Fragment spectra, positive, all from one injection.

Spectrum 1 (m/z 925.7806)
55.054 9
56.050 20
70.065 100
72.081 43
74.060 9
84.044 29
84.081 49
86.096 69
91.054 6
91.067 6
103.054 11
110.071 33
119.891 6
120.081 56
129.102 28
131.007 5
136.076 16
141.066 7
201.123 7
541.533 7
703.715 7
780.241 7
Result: Low-mass fragments fit 141.066 C6H9N2O2+, 136.076 C8H10NO+, 129.102 C6H13N2O+, 120.081 C8H10N+, 110.071 C5H8N3+, 103.054 C8H7+, 91.054 C7H7+, 86.096 C5H12N+, 84.081 C5H10N+, 84.044 C4H6NO+, 74.060 C3H8NO+, 72.081 C4H10N+, 70.065 C4H8N+, 56.050 C3H6N+, 55.054 C4H7+. Often a marker: 136.076 (tyrosine immonium), 120.081 (phenylalanine immonium), 110.071 (histidine immonium); isomers are possible. Formula: undetermined. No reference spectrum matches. Retention 5.3 min.

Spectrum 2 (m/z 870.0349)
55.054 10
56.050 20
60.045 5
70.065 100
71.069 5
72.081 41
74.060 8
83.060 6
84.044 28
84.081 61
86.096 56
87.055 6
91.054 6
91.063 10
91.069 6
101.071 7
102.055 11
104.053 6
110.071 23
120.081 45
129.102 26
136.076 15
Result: Low-mass fragments fit 136.076 C8H10NO+, 129.102 C6H13N2O+, 120.081 C8H10N+, 110.071 C5H8N3+, 102.055 C4H8NO2+, 101.071 C4H9N2O+, 91.054 C7H7+, 87.055 C3H7N2O+, 86.096 C5H12N+, 84.081 C5H10N+, 84.044 C4H6NO+, 83.060 C4H7N2+, 74.060 C3H8NO+, 72.081 C4H10N+, 70.065 C4H8N+, 60.045 C2H6NO+, 56.050 C3H6N+, 55.054 C4H7+. Often a marker: 136.076 (tyrosine immonium), 120.081 (phenylalanine immonium), 110.071 (histidine immonium); isomers are possible. Formula: undetermined. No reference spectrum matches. Retention 5.3 min.

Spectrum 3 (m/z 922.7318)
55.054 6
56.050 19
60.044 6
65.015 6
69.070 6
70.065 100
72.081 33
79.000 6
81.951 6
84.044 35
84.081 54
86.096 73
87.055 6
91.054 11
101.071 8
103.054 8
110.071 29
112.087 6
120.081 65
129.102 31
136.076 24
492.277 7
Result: Low-mass fragments fit 136.076 C8H10NO+, 129.102 C6H13N2O+, 120.081 C8H10N+, 112.087 C5H10N3+, 110.071 C5H8N3+, 103.054 C8H7+, 101.071 C4H9N2O+, 91.054 C7H7+, 87.055 C3H7N2O+, 86.096 C5H12N+, 84.081 C5H10N+, 84.044 C4H6NO+, 72.081 C4H10N+, 70.065 C4H8N+, 69.070 C5H9+, 60.044 C2H6NO+, 56.050 C3H6N+, 55.054 C4H7+. Often a marker: 136.076 (tyrosine immonium), 120.081 (phenylalanine immonium), 110.071 (histidine immonium); isomers are possible. Formula: undetermined. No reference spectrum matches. Retention 5.3 min.

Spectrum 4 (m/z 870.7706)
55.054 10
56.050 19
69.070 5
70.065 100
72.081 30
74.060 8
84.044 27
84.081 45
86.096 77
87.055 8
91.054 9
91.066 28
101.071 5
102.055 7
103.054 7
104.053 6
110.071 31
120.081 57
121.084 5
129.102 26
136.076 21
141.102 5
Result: Low-mass fragments fit 141.102 C7H13N2O+, 136.076 C8H10NO+, 129.102 C6H13N2O+, 120.081 C8H10N+, 110.071 C5H8N3+, 103.054 C8H7+, 102.055 C4H8NO2+, 101.071 C4H9N2O+, 91.054 C7H7+, 87.055 C3H7N2O+, 86.096 C5H12N+, 84.081 C5H10N+, 84.044 C4H6NO+, 74.060 C3H8NO+, 72.081 C4H10N+, 70.065 C4H8N+, 69.070 C5H9+, 56.050 C3H6N+, 55.054 C4H7+. Often a marker: 136.076 (tyrosine immonium), 120.081 (phenylalanine immonium), 110.071 (histidine immonium); isomers are possible. Formula: undetermined. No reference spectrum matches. Retention 5.3 min.

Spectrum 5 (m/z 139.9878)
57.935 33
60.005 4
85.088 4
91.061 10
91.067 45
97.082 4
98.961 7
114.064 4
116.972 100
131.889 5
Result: Likely inorganic or metal-containing ion. This scan alone may not settle the call. Retention 5.3 min.

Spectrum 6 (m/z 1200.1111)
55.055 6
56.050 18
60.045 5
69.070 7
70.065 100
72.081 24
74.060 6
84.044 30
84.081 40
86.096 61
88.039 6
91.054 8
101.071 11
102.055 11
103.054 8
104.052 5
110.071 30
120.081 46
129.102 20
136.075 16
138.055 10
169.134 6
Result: Low-mass fragments fit 169.134 C9H17N2O+, 138.055 C7H8NO2+, 136.075 C8H10NO+, 129.102 C6H13N2O+, 120.081 C8H10N+, 110.071 C5H8N3+, 103.054 C8H7+, 102.055 C4H8NO2+, 101.071 C4H9N2O+, 91.054 C7H7+, 88.039 C3H6NO2+, 86.096 C5H12N+, 84.081 C5H10N+, 84.044 C4H6NO+, 74.060 C3H8NO+, 72.081 C4H10N+, 70.065 C4H8N+, 69.070 C5H9+, 56.050 C3H6N+, 55.055 C4H7+. Often a marker: 136.075 (tyrosine immonium), 120.081 (phenylalanine immonium), 110.071 (histidine immonium); isomers are possible. Formula: undetermined. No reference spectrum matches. Retention 5.3 min.

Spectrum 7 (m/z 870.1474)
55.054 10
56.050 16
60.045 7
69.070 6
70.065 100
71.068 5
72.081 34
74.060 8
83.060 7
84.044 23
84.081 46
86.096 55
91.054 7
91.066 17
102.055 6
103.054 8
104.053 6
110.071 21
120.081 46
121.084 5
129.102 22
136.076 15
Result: Low-mass fragments fit 136.076 C8H10NO+, 129.102 C6H13N2O+, 120.081 C8H10N+, 110.071 C5H8N3+, 103.054 C8H7+, 102.055 C4H8NO2+, 91.054 C7H7+, 86.096 C5H12N+, 84.081 C5H10N+, 84.044 C4H6NO+, 83.060 C4H7N2+, 74.060 C3H8NO+, 72.081 C4H10N+, 70.065 C4H8N+, 69.070 C5H9+, 60.045 C2H6NO+, 56.050 C3H6N+, 55.054 C4H7+. Often a marker: 136.076 (tyrosine immonium), 120.081 (phenylalanine immonium), 110.071 (histidine immonium); isomers are possible. Formula: undetermined. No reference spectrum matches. Retention 5.3 min.

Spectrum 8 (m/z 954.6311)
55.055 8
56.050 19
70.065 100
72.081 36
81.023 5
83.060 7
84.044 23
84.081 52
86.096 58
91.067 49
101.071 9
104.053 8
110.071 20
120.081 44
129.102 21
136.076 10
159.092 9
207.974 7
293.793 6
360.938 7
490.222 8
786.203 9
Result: Low-mass fragments fit 159.092 C10H11N2+, 136.076 C8H10NO+, 129.102 C6H13N2O+, 120.081 C8H10N+, 110.071 C5H8N3+, 101.071 C4H9N2O+, 86.096 C5H12N+, 84.081 C5H10N+, 84.044 C4H6NO+, 83.060 C4H7N2+, 72.081 C4H10N+, 70.065 C4H8N+, 56.050 C3H6N+, 55.055 C4H7+. Often a marker: 120.081 (phenylalanine immonium), 110.071 (histidine immonium), 86.096 (leucine or isoleucine immonium); isomers are possible. Formula: undetermined. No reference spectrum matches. Retention 5.4 min.

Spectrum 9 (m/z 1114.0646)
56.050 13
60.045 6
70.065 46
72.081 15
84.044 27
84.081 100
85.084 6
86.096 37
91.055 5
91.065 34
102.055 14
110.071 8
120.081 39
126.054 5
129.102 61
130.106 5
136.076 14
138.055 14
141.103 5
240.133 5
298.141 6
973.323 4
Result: Low-mass fragments fit 138.055 C7H8NO2+, 136.076 C8H10NO+, 129.102 C6H13N2O+, 120.081 C8H10N+, 110.071 C5H8N3+, 102.055 C4H8NO2+, 86.096 C5H12N+, 84.081 C5H10N+, 84.044 C4H6NO+, 72.081 C4H10N+, 70.065 C4H8N+, 60.045 C2H6NO+, 56.050 C3H6N+. Often a marker: 120.081 (phenylalanine immonium), 86.096 (leucine or isoleucine immonium), 84.081 (lysine or pipecolate immonium); isomers are possible. Formula: undetermined. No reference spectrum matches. Retention 5.4 min.

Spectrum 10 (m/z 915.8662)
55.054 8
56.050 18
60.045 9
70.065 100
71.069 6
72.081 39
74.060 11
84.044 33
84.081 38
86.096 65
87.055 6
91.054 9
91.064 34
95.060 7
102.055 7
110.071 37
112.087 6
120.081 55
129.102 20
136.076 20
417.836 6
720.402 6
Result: Low-mass fragments fit 136.076 C8H10NO+, 129.102 C6H13N2O+, 120.081 C8H10N+, 112.087 C5H10N3+, 110.071 C5H8N3+, 102.055 C4H8NO2+, 95.060 C5H7N2+, 91.054 C7H7+, 87.055 C3H7N2O+, 86.096 C5H12N+, 84.081 C5H10N+, 84.044 C4H6NO+, 74.060 C3H8NO+, 72.081 C4H10N+, 70.065 C4H8N+, 60.045 C2H6NO+, 56.050 C3H6N+, 55.054 C4H7+. Often a marker: 136.076 (tyrosine immonium), 120.081 (phenylalanine immonium), 110.071 (histidine immonium); isomers are possible. Formula: undetermined. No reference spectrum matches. Retention 5.4 min.

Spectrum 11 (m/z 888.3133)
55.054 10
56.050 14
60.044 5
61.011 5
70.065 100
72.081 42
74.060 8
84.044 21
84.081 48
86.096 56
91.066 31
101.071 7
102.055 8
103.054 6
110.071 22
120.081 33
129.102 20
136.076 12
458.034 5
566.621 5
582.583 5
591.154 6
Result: Low-mass fragments fit 136.076 C8H10NO+, 129.102 C6H13N2O+, 120.081 C8H10N+, 110.071 C5H8N3+, 103.054 C8H7+, 102.055 C4H8NO2+, 101.071 C4H9N2O+, 86.096 C5H12N+, 84.081 C5H10N+, 84.044 C4H6NO+, 74.060 C3H8NO+, 72.081 C4H10N+, 70.065 C4H8N+, 60.044 C2H6NO+, 56.050 C3H6N+, 55.054 C4H7+. Often a marker: 120.081 (phenylalanine immonium), 110.071 (histidine immonium), 86.096 (leucine or isoleucine immonium); isomers are possible. Formula: undetermined. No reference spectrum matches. Retention 5.4 min.

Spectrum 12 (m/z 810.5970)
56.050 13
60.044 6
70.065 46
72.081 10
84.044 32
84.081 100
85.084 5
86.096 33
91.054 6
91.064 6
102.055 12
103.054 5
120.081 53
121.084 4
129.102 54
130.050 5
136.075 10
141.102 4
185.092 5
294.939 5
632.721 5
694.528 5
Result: Likely the lipid PC 36:1 (C44H86NO8P, [M+Na]+). This ion alone may not settle the call. Retention 5.4 min.
Assigned peaks: 56.050 C3H6N+ | 60.044 C2H6NO+ | 70.065 C4H8N+ | 72.081 C4H10N+ | 84.044 C4H6NO+ | 84.081 C5H10N+ | 86.096 C5H12N+ | 91.054 C7H7+ | 102.055 C4H8NO2+ | 103.054 C8H7+ | 120.081 C8H10N+ | 130.050 C5H8NO3+ | 136.075 C8H10NO+

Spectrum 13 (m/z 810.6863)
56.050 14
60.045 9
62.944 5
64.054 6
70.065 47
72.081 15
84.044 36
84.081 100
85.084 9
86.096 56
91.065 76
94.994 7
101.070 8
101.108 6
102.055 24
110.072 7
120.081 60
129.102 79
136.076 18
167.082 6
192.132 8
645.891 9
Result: Low-mass fragments fit 136.076 C8H10NO+, 129.102 C6H13N2O+, 120.081 C8H10N+, 110.072 C5H8N3+, 102.055 C4H8NO2+, 101.070 C4H9N2O+, 86.096 C5H12N+, 84.081 C5H10N+, 84.044 C4H6NO+, 72.081 C4H10N+, 70.065 C4H8N+, 60.045 C2H6NO+, 56.050 C3H6N+. Often a marker: 136.076 (tyrosine immonium), 120.081 (phenylalanine immonium), 86.096 (leucine or isoleucine immonium); isomers are possible. Formula: undetermined. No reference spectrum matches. Retention 5.4 min.

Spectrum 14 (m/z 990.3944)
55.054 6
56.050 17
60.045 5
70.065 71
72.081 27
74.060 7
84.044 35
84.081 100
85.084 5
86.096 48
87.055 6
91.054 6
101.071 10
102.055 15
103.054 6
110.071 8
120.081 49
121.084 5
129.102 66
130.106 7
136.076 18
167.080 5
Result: Low-mass fragments fit 136.076 C8H10NO+, 129.102 C6H13N2O+, 120.081 C8H10N+, 110.071 C5H8N3+, 103.054 C8H7+, 102.055 C4H8NO2+, 101.071 C4H9N2O+, 91.054 C7H7+, 87.055 C3H7N2O+, 86.096 C5H12N+, 84.081 C5H10N+, 84.044 C4H6NO+, 74.060 C3H8NO+, 72.081 C4H10N+, 70.065 C4H8N+, 60.045 C2H6NO+, 56.050 C3H6N+, 55.054 C4H7+. Often a marker: 136.076 (tyrosine immonium), 120.081 (phenylalanine immonium), 86.096 (leucine or isoleucine immonium); isomers are possible. Formula: undetermined. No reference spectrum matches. Retention 5.4 min.

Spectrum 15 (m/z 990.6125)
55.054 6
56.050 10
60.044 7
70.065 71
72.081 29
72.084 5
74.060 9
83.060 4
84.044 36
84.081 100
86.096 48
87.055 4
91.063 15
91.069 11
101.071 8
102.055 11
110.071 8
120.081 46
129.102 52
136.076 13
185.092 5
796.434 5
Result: Low-mass fragments fit 136.076 C8H10NO+, 129.102 C6H13N2O+, 120.081 C8H10N+, 110.071 C5H8N3+, 102.055 C4H8NO2+, 101.071 C4H9N2O+, 86.096 C5H12N+, 84.081 C5H10N+, 84.044 C4H6NO+, 74.060 C3H8NO+, 72.081 C4H10N+, 70.065 C4H8N+, 60.044 C2H6NO+, 56.050 C3H6N+, 55.054 C4H7+. Often a marker: 120.081 (phenylalanine immonium), 86.096 (leucine or isoleucine immonium), 84.081 (lysine or pipecolate immonium); isomers are possible. Formula: undetermined. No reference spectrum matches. Retention 5.4 min.

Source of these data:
Organism: Mus musculus
Mass spectrometer: Q Exactive
Material: kidney
Genotype: wild type
Extract: 70% methanol
Study: BAAT knockout mouse metabolome
